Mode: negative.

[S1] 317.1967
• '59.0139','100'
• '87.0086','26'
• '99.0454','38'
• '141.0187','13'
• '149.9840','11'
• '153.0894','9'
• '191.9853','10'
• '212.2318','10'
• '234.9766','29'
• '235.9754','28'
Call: Ion formula probably C16H29O6-. Confidence 0.61. The spectrum may be mixed. It comes off at 1627 s. Collision energy 30.

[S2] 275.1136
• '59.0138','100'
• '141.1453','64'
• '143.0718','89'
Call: Mass differences fit C5H8O4 to 143.0718. Ion formula probably C12H19O7-. Confidence 0.66. The spectrum may be mixed. It comes off at 1627 s. Collision energy 30.

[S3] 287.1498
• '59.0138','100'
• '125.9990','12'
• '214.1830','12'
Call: Ion formula probably C14H23O6-. Confidence 0.88. The spectrum may be mixed. It comes off at 1627 s. Collision energy 30.

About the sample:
Sample origin: Caenorhabditis elegans
Mass spectrometer: Thermo Orbitrap ID-X Tribrid
This injection: genotype: wild type; time: day 1 adult; material: whole worms (day 1 adults); method: negative mode lipidomics, C18; medium: NGM plates with OP50, 51 mM NaCl; chromatography: Reversed phase; Thermo Accucore Vanquish C18+ UHPLC (100 x 2.1mm, 1.5um)
Study: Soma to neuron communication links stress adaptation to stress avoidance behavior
